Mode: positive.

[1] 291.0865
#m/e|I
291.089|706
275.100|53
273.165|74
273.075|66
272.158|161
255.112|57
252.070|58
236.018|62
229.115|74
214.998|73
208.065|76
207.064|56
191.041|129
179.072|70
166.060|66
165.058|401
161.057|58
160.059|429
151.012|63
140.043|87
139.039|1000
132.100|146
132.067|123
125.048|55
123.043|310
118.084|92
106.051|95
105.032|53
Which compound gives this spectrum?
No formula scored well. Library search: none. Elutes at 0.8 min.

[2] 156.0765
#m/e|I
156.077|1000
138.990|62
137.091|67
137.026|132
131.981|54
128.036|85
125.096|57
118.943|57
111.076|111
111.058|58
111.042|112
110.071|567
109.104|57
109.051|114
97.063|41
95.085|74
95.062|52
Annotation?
C6H10N3O2+; most likely C6H9N3O2 as [M+H]+. No structure assigned. Elutes at 0.8 min.

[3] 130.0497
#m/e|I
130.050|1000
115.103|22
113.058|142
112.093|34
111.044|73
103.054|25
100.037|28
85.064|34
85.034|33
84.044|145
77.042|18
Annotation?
C5H8NO3+; most likely C5H7NO3 as [M+H]+. No structure assigned. Elutes at 0.8 min.

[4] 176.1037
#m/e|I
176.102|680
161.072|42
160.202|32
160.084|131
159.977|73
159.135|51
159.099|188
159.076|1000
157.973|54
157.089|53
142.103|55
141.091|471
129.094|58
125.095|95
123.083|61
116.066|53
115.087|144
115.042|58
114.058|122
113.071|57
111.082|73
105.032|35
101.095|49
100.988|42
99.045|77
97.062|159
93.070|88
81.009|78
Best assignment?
[M+H]+ of C6H13N3O3; best candidate, uncertain: Citrulline, NC(=O)NCCCC(N)C(=O)O. (p = 0.68). Elutes at 0.8 min.
Annotated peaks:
81.009 = C3HN2O+ (C3H13NO2 lost)
113.071 = C5H9N2O+ (CH5NO2 lost)
115.087 = C5H11N2O+ (CH3NO2 lost)
159.076 = C6H11N2O3+ (NH3 lost)
176.102 = precursor
Possible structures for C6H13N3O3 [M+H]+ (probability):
Citrulline, NC(=O)NCCCC(N)C(=O)O, p=0.68
something else, p=0.32

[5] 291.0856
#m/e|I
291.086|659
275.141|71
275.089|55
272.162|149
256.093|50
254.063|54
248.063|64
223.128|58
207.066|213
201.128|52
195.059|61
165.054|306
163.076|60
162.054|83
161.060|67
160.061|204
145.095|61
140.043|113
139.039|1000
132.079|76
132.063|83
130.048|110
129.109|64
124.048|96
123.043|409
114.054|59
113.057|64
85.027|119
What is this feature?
Tentatively epicatechin, Oc1cc(O)c2c(c1)OC(c1ccc(O)c(O)c1)C(O)C2 or a related isomer (C15H14O6, [M+H]+). (p = 0.55). Elutes at 0.9 min.
Annotated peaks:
85.027 = C4H5O2+
123.043 = C7H7O2+ (C8H8O4 lost)
139.039 = C7H7O3+ (C8H8O3 lost)
161.060 = C10H9O2+ (C5H6O4 lost)
163.076 = C10H11O2+ (C5H4O4 lost)
165.054 = C9H9O3+ (C6H6O3 lost)
207.066 = C11H11O4+ (C4H4O2 lost)
291.086 = precursor
Possible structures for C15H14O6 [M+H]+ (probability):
epicatechin, Oc1cc(O)c2c(c1)OC(c1ccc(O)c(O)c1)C(O)C2, p=0.11
something else, p=0.89

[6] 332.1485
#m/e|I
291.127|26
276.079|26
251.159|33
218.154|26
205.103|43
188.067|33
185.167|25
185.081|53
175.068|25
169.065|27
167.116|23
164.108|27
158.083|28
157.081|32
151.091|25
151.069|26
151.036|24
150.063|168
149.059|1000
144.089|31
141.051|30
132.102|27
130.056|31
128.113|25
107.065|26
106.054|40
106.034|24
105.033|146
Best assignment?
[M+NH4]+ of C18H18O5, probably Diethylene glycol dibenzoate, O=C(OCCOCCOC(=O)c1ccccc1)c1ccccc1. A better scan would help confirm this. (p = 0.73). Elutes at 0.9 min.
Annotated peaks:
105.033 = C7H5O+ benzoyl
149.059 = C9H9O2+ (*CCOC(=O)c1ccccc1)
185.081 = C9H13O4+ (C9H9NO lost)
Possible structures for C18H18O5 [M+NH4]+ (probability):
Diethylene glycol dibenzoate, O=C(OCCOCCOC(=O)c1ccccc1)c1ccccc1, p=0.73
something else, p=0.27

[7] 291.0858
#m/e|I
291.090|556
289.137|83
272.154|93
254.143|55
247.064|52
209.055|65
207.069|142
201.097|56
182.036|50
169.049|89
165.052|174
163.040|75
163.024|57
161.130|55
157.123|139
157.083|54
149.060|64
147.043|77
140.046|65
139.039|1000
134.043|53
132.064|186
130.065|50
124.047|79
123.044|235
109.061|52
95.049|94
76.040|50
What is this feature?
Low-mass fragments fit 139.039 C7H7O3+, 132.064 C5H10NO3+, 76.040 C2H6NO2+. No formula scored well. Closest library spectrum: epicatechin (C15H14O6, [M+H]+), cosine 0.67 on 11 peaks; too weak to name it. Elutes at 0.9 min.

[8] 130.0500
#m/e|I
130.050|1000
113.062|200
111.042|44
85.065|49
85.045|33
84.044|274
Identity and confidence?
Ion formula probably C5H8NO3+. Elutes at 0.9 min.

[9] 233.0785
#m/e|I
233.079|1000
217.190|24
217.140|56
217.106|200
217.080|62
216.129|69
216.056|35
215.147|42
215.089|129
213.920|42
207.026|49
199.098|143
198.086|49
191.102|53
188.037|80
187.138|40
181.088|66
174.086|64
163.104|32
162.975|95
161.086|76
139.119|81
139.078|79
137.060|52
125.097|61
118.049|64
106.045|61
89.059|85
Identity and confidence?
Low-mass fragments fit 125.097 C8H13O+, 89.059 C4H9O2+. Possible markers: 89.059 (polyethylene glycol unit). No formula scored well. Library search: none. Elutes at 0.9 min.

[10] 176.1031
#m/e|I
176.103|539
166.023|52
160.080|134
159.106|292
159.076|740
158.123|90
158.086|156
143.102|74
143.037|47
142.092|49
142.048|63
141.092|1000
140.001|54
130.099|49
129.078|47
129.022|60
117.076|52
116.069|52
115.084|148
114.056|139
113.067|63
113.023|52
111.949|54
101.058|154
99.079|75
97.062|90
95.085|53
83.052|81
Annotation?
C6H14N3O3+; most likely C6H13N3O3 as [M+H]+. No structure assigned. Elutes at 0.9 min.

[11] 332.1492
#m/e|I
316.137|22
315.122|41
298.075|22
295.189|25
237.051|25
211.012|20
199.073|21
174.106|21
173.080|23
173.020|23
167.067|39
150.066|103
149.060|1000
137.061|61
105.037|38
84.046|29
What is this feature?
Ion formula probably C18H22NO5+. A better scan would help confirm this. (p = 0.76). Elutes at 0.9 min.
Annotated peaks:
149.060 = C9H9O2+ (C9H13NO3 lost)
150.066 = C9H10O2+•
315.122 = C18H19O5+ (NH3 lost)
Possible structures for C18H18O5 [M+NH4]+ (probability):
Diethylene glycol dibenzoate, O=C(OCCOCCOC(=O)c1ccccc1)c1ccccc1, p=0.27
something else, p=0.73

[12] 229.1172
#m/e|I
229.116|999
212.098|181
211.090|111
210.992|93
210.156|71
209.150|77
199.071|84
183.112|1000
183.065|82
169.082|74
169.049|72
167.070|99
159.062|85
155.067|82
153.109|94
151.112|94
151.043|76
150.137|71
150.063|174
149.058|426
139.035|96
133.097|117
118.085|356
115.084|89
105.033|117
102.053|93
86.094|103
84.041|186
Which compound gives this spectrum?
Precursor loses CH2O2 to 183.112. Low-mass fragments fit 133.097 C5H13N2O2+, 118.085 C5H12NO2+. No formula scored well. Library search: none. Elutes at 0.9 min.

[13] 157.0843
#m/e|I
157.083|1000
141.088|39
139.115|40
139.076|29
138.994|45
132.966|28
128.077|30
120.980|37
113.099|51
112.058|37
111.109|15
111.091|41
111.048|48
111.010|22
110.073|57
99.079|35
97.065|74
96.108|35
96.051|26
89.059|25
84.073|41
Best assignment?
Ion formula probably C6H14NaO3+. A better scan would help confirm this. Elutes at 1.0 min.

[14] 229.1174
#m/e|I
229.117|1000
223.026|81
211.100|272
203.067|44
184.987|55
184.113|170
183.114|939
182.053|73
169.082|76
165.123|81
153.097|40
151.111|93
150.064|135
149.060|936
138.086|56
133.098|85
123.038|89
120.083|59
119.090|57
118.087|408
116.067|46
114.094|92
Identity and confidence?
Ion formula probably C10H17N2O4+. (p = 0.64). Elutes at 1.0 min.
Annotated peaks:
133.098 = C5H13N2O2+ (C5H4O2 lost)
149.060 = C9H9O2+ (CH8N2O2 lost)
183.114 = C9H15N2O2+ (CH2O2 lost)
229.117 = precursor

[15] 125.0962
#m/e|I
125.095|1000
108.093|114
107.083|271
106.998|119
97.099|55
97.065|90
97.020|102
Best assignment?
C8H13O+; most likely C8H12O as [M+H]+. No structure assigned. Elutes at 1.0 min.

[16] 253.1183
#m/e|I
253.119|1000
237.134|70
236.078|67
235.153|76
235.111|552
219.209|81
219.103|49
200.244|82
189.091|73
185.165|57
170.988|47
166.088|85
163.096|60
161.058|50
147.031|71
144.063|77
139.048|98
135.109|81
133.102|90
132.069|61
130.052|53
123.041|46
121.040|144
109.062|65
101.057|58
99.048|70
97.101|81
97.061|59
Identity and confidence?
Ion formula probably C12H17N2O4+. A better scan would help confirm this. Elutes at 1.0 min.

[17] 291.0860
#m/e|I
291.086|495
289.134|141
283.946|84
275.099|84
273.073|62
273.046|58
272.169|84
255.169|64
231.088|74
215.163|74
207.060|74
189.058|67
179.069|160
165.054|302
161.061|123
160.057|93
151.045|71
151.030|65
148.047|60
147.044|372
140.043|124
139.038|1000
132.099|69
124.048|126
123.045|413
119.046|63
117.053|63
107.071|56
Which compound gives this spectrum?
Tentatively epicatechin, Oc1cc(O)c2c(c1)OC(c1ccc(O)c(O)c1)C(O)C2 or a related isomer (C15H14O6, [M+H]+). (p = 0.55). Elutes at 1.0 min.
Annotated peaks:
123.045 = C7H7O2+ (C8H8O4 lost)
139.038 = C7H7O3+ (C8H8O3 lost)
147.044 = C9H7O2+ (C6H8O4 lost)
161.061 = C10H9O2+ (C5H6O4 lost)
165.054 = C9H9O3+ (C6H6O3 lost)
291.086 = precursor
Possible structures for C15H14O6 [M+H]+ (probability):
epicatechin, Oc1cc(O)c2c(c1)OC(c1ccc(O)c(O)c1)C(O)C2, p=0.34
2-(2,3-dihydroxyphenyl)-3,4-dihydro-2H-chromene-3,5,7-triol, Oc1cc(O)c2c(c1)OC(c1cccc(O)c1O)C(O)C2, p=0.04
something else, p=0.62

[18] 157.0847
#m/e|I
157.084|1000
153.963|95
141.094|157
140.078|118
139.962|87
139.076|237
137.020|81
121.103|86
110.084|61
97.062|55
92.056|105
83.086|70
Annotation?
Ion formula probably C8H13O3+. A better scan would help confirm this. Elutes at 1.0 min.

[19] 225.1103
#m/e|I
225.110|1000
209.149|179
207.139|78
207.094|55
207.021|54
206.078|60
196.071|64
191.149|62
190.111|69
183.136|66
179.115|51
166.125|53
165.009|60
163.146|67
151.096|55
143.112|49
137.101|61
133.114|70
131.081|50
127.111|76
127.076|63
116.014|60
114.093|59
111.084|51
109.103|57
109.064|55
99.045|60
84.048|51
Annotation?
Ion formula probably C12H17O4+. A better scan would help confirm this. Elutes at 1.0 min.

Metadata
Study organism: Homo sapiens
MS platform: maXis
Preparation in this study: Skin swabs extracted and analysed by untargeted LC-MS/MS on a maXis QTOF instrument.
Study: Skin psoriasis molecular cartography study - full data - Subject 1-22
